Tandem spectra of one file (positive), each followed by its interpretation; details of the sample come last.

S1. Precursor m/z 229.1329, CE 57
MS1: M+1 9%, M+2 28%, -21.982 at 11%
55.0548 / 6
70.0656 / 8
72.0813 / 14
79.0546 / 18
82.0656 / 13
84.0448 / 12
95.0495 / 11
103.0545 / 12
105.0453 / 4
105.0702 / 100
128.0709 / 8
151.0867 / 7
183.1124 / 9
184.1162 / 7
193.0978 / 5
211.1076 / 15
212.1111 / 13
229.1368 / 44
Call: Small ions: 151.0867 C8H11N2O+, 105.0702 C8H9+, 103.0545 C8H7+, 95.0495 C6H7O+, 84.0448 C4H6NO+, 82.0656 C5H8N+, 79.0546 C6H7+, 72.0813 C4H10N+, 70.0656 C4H8N+, 55.0548 C4H7+. Formula candidates: C14H17N2O+, score 0.20. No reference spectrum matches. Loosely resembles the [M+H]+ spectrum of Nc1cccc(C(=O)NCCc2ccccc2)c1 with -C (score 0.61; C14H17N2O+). It comes off at 1.2 min.

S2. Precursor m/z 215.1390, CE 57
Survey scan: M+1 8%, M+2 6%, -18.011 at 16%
53.0391 / 10 (C4H5+)
56.0500 / 19 (C3H6N+)
69.0703 / 7 (C5H9+)
70.0656 / 11 (C4H8N+)
86.0968 / 100 (C5H12N+)
95.0495 / 26 (C6H7O+)
96.0528 / 24
102.0553 / 42 (C4H8NO2+)
105.0451 / 10 (C6H5N2+)
106.0483 / 11
121.0650 / 39 (C8H9O+)
128.0904 / 9
141.0005 / 16
142.0039 / 22
158.0273 / 15
159.0305 / 24
198.0960 / 21
215.1395 / 11 (C10H19N2O3+ (precursor))
Call: Likely formula C10H18N2O3 ([M+H]+, ion C10H19N2O3+). Estimated probability 0.76. It comes off at 1.1 min.

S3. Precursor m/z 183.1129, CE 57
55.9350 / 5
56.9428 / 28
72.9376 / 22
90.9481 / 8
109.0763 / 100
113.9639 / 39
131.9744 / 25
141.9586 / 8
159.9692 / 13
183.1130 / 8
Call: Likely inorganic or metal-containing ion. A better scan would help confirm this. Estimated probability 0.78. The spectrum may be mixed. It comes off at 1.3 min.

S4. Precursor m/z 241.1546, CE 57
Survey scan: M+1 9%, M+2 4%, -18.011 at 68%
70.0656 / 100 (C4H8N+)
241.1548 / 25 (C12H21N2O3+ (precursor))
Call: Likely formula C12H20N2O3 ([M+H]+, ion C12H21N2O3+). Estimated probability 0.73. It comes off at 1.3 min.
Ranked candidates for C12H20N2O3 [M+H]+: O=C(NC1(C(=O)O)CCCCC1)C1CCCN1: 0.41 | other: 0.59

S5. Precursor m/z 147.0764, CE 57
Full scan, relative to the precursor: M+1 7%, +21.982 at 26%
64.9278 / 36
69.0339 / 7 (C4H5O+)
86.0604 / 100 (C4H8NO+)
87.0443 / 6 (C4H7O2+)
123.9644 / 41
Call: Tentatively 4-Ureido-butyric acid, NC(=O)NCCCC(=O)O (C5H10N2O3, [M+H]+). Estimated probability 0.50. It comes off at 1.3 min.
Ranked candidates for C5H10N2O3 [M+H]+: 4-Ureido-butyric acid, NC(=O)NCCCC(=O)O: 0.50 | other: 0.50

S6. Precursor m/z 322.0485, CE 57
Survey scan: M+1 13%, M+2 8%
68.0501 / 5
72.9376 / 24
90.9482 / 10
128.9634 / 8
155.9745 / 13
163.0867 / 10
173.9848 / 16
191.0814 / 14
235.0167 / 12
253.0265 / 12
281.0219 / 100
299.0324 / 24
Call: Probably not a sample metabolite as such: iron adduct ion, FeC12H16N3O4+. Estimated probability 0.83. It comes off at 1.1 min.

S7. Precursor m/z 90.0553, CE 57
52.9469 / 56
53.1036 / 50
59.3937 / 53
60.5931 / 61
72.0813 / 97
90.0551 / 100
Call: Ion formula probably C3H8NO2+. A better scan would help confirm this. Some main peaks are unassigned, so the spectrum may be mixed. It comes off at 1.3 min.

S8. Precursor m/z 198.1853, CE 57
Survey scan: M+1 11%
55.0183 / 1 (C3H3O+)
55.0548 / 6 (C4H7+)
57.0705 / 2 (C4H9+)
67.0547 / 1 (C5H7+)
69.0704 / 3 (C5H9+)
79.0545 / 2 (C6H7+)
81.0703 / 1 (C6H9+)
82.0653 / 1 (C5H8N+)
83.0860 / 3 (C6H11+)
84.0812 / 6 (C5H10N+)
93.0704 / 1 (C7H9+)
95.0856 / 1 (C7H11+)
97.0651 / 1 (C6H9O+)
97.1017 / 2 (C7H13+)
100.0759 / 1 (C5H10NO+)
139.0505 / 3
139.0865 / 2
198.1854 / 100 (C12H24NO+ (precursor))
Call: Tentatively Azacyclotridecan-2-one, O=C1CCCCCCCCCCCN1 (C12H23NO, [M+H]+). Estimated probability 0.63. It comes off at 1.2 min.
Ranked candidates: Azacyclotridecan-2-one, O=C1CCCCCCCCCCCN1 as [M+H]+: 0.63 | 5-aminododecanoic acid, CCCCCCCC(N)CCCC(=O)O as [M+H-H2O]+: 0.03 | other: 0.34

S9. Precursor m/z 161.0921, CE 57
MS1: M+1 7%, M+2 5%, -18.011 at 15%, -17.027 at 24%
55.0548 / 18 (C4H7+)
72.0813 / 100 (C4H10N+ valine immonium)
115.0867 / 9 (C5H11N2O+)
118.0864 / 17 (C5H12NO2+)
Call: Likely N-carbamoyl-valine, CC(C)C(NC(N)=O)C(=O)O (C6H12N2O3, [M+H]+). Likely class: Carboxylic acids and derivatives. Estimated probability 0.80. It comes off at 1.4 min.
Ranked candidates for C6H12N2O3 [M+H]+: N-carbamoyl-valine, CC(C)C(NC(N)=O)C(=O)O: 0.80 | other: 0.20

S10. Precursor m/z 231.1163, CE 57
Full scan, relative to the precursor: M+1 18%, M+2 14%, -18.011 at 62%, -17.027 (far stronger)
72.0813 / 13 (C4H10N+)
84.0448 / 29 (C4H6NO+)
86.0603 / 22 (C4H8NO+)
86.0969 / 100 (C5H12N+)
91.0545 / 15 (C7H7+)
95.0493 / 27 (C6H7O+)
103.0544 / 16 (C8H7+)
114.0915 / 19 (C6H12NO+)
120.0810 / 51 (C8H10N+)
128.1072 / 52 (C7H14NO+)
132.1019 / 23 (C6H14NO2+)
139.0505 / 19 (C6H7N2O2+)
141.0005 / 23
158.0272 / 22 (C6H8NO2S+)
167.0815 / 17 (C8H11N2O2+)
186.0913 / 13
214.0900 / 30 (C10H16NO2S+)
231.1127 / 23
Call: Ion formula probably C10H19N2O2S+. Estimated probability 0.89. It comes off at 1.3 min.

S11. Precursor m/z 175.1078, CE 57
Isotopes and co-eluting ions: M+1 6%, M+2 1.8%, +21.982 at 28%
69.0704 / 5 (C5H9+)
86.0968 / 100 (C5H12N+)
129.1024 / 11 (C6H13N2O+)
132.1021 / 21 (C6H14NO2+)
Call: Tentatively 2-(carbamoylamino)-3-methylpentanoic acid, CCC(C)C(NC(N)=O)C(=O)O or a related isomer (C7H14N2O3, [M+H]+). Estimated probability 0.51. It comes off at 1.0 min.
Ranked candidates for C7H14N2O3 [M+H]+: 2-(carbamoylamino)-3-methylpentanoic acid, CCC(C)C(NC(N)=O)C(=O)O: 0.40 | CC(C)CC(NC(N)=O)C(=O)O: 0.04 | other: 0.56

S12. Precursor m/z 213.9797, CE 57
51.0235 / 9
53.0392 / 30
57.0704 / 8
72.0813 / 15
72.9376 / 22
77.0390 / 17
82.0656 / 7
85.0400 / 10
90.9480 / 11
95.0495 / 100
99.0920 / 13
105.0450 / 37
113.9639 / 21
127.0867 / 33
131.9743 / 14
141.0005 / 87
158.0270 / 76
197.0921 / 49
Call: Small ions: 51.0235 C4H3+. Formula: undetermined. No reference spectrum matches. The spectrum may be mixed. It comes off at 1.0 min.

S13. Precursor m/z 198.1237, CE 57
55.0548 / 18 (C4H7+)
56.0500 / 6 (C3H6N+)
57.0704 / 7 (C4H9+)
69.0704 / 12 (C5H9+)
83.0859 / 9 (C6H11+)
84.0812 / 100 (C5H10N+)
87.0557 / 16 (C3H7N2O+)
97.1014 / 4 (C7H13+)
139.0503 / 16 (C6H7N2O2+)
139.0866 / 41 (C7H11N2O+)
181.0970 / 10 (C9H13N2O2+)
198.1246 / 24 (C9H16N3O2+ (precursor))
Call: Ion formula probably C9H16N3O2+. Estimated probability 0.77. The spectrum may be mixed. It comes off at 1.1 min.

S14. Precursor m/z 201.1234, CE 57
53.0392 / 5 (C4H5+)
55.0548 / 8 (C4H7+)
56.0500 / 11 (C3H6N+)
72.0813 / 50 (C4H10N+)
91.0546 / 13 (C7H7+)
93.0703 / 9 (C7H9+)
95.0495 / 15 (C6H7O+)
102.0552 / 31 (C4H8NO2+)
103.0546 / 14 (C8H7+)
105.0451 / 5 (C6H5N2+)
121.0650 / 100 (C8H9O+)
131.9743 / 7
149.9850 / 5
Call: Tentatively 1-(2-amino-3-methylbutanoyl)azetidine-2-carboxylic acid, CC(C)C(N)C(=O)N1CCC1C(=O)O or a related isomer (C9H16N2O3, [M+H]+). Estimated probability 0.54. The spectrum may be mixed. It comes off at 1.3 min.
Ranked candidates for C9H16N2O3 [M+H]+: 1-(2-amino-3-methylbutanoyl)azetidine-2-carboxylic acid, CC(C)C(N)C(=O)N1CCC1C(=O)O: 0.54 | other: 0.46

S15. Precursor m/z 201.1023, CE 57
53.0392 / 5 (C4H5+)
55.0548 / 7 (C4H7+)
56.0501 / 10 (C3H6N+)
72.0813 / 45
91.0546 / 12 (C7H7+)
93.0703 / 9 (C7H9+)
95.0496 / 14 (C6H7O+)
102.0552 / 28
103.0546 / 11 (C8H7+)
105.0448 / 4 (C6H5N2+)
121.0650 / 100 (C8H9O+)
131.9741 / 6
149.9849 / 4
201.1013 / 5 (C12H13N2O+ (precursor))
Call: Ion formula probably C12H13N2O+. Estimated probability 0.66. The spectrum may be mixed. It comes off at 1.4 min.

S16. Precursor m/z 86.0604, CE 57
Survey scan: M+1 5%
56.0500 / 3 (C3H6N+)
57.0577 / 1
58.0657 / 1 (C3H8N+)
68.0499 / 1 (C4H6N+)
69.0340 / 9 (C4H5O+)
69.0704 / 4
71.0735 / 10
86.0605 / 100 (C4H8NO+ (precursor))
Call: Ion formula probably C4H8NO+. Estimated probability 0.88. It comes off at 1.3 min.
Ranked candidates for C4H9NO2 [M+H-H2O]+: gamma-Aminobutyric acid, NCCCC(=O)O: 0.30 | other: 0.70

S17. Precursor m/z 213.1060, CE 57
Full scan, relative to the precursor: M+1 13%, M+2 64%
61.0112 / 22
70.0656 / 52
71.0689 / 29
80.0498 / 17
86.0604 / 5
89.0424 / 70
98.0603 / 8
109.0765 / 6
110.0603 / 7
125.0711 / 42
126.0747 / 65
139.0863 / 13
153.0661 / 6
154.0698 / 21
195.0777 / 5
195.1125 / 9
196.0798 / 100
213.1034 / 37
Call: Ion formula C9H14N3O3+; adduct and structure open. The selected precursor is its M+1 isotope peak. It comes off at 1.4 min.

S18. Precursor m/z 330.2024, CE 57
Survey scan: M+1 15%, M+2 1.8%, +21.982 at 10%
60.0450 / 7 (C2H6NO+)
69.0704 / 13 (C5H9+)
70.0292 / 11 (C3H4NO+)
72.0449 / 15 (C3H6NO+)
72.0813 / 19 (C4H10N+)
86.0968 / 28 (C5H12N+)
100.1123 / 10 (C6H14N+)
118.0863 / 8 (C5H12NO2+)
128.1071 / 100 (C7H14NO+)
139.1230 / 7 (C8H15N2+)
167.1179 / 8 (C9H15N2O+)
175.1076 / 8 (C7H15N2O3+)
185.1284 / 12 (C9H17N2O2+)
195.1127 / 30 (C10H15N2O2+)
213.1231 / 31 (C10H17N2O3+)
217.1182 / 23 (C9H17N2O4+)
284.1966 / 6
330.2024 / 18 (C15H28N3O5+ (precursor))
Call: Likely formula C15H27N3O5 ([M+H]+, ion C15H28N3O5+). Estimated probability 0.86. It comes off at 1.1 min.

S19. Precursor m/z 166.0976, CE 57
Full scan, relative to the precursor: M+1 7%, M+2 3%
69.0452 / 21 (C3H5N2+)
70.0656 / 83 (C4H8N+)
83.0608 / 8 (C4H7N2+)
91.0548 / 4 (C7H7+)
95.0496 / 5 (C6H7O+)
95.0606 / 5 (C5H7N2+)
103.0546 / 23
120.0810 / 100
124.0871 / 82 (C6H10N3+)
125.0711 / 5 (C6H9N2O+)
138.1027 / 14 (C7H12N3+)
166.0980 / 45 (C8H12N3O+ (precursor))
Call: Likely formula C8H11N3O ([M+H]+, ion C8H12N3O+). Estimated probability 0.73. It comes off at 1.2 min.

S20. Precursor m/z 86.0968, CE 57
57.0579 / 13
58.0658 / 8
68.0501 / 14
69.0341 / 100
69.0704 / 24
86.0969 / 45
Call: Likely formula C5H11N ([M+H]+, ion C5H12N+). The spectrum may be mixed. It comes off at 1.3 min.

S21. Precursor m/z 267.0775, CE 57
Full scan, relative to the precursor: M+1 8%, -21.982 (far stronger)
98.9843 / 2
176.0555 / 3 (C7H9N2NaO2+•)
203.0790 / 21 (C9H12N2NaO2+)
267.0775 / 100 (C10H16N2NaO3S+ (precursor))
Call: Ion formula probably C10H16N2NaO3S+. Estimated probability 0.62. It comes off at 1.2 min.
Ranked candidates for C10H16N2O3S [M+Na]+: Cyclo(L-Pro-OMet), C[S+]([O-])CCC1NC(=O)C2CCCN2C1=O: 0.37 | other: 0.63

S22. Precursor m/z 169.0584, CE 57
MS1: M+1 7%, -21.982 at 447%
70.0658 / 31 (C4H8N+)
104.9188 / 10
109.0766 / 11
126.0526 / 11 (C4H9NNaO2+)
137.1075 / 10
151.0868 / 14
152.0324 / 16 (C5H7NNaO3+)
156.8968 / 8
169.0586 / 100 (C5H10N2NaO3+ (precursor))
Call: Likely formula C5H10N2O3 ([M+Na]+, ion C5H10N2NaO3+). Likely class: Carboxylic acids and derivatives. A better scan would help confirm this. Estimated probability 0.91. It comes off at 1.3 min.
Ranked candidates for C5H10N2O3 [M+Na]+: Glutamine, NC(=O)CCC(N)C(=O)O: 0.34 | 4-Ureido-butyric acid, NC(=O)NCCCC(=O)O: 0.05 | other: 0.61

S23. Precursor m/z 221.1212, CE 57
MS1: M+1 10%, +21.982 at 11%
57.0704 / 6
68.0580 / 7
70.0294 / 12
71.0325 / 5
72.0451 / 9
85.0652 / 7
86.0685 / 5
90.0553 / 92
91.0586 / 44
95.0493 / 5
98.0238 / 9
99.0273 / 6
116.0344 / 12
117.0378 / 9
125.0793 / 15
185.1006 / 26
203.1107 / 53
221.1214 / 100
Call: Ion formula C9H18NO5+; adduct and structure open. The selected precursor is its M+1 isotope peak. It comes off at 1.0 min.

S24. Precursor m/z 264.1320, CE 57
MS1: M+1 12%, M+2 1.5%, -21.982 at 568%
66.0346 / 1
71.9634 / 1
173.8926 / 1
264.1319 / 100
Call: Ion formula C11H19N3NaO3+; adduct and structure open. Another ion of the same compound would help confirm this. It comes off at 1.0 min.

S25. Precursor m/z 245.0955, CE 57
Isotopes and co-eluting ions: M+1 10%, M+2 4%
70.0656 / 26 (C4H8N+)
125.0711 / 18 (C6H9N2O+)
181.0972 / 100 (C9H13N2O2+)
245.0956 / 10 (C10H17N2O3S+ (precursor))
Call: Tentatively Cyclo(L-Pro-OMet), C[S+]([O-])CCC1NC(=O)C2CCCN2C1=O or a related isomer (C10H16N2O3S, [M+H]+). Estimated probability 0.66. It comes off at 1.1 min.
Ranked candidates for C10H16N2O3S [M+H]+: Cyclo(L-Pro-OMet), C[S+]([O-])CCC1NC(=O)C2CCCN2C1=O: 0.66 | other: 0.34

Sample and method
Acquired on: Thermo Q Exactive HF hybrid Orbitrap
This injection: treatment: Tamoxifen; material: bacterial growth medium; medium: Brain Heart Infusion; dose: 20 µM; run type: medium control; sample source: bacterial growth media
Study: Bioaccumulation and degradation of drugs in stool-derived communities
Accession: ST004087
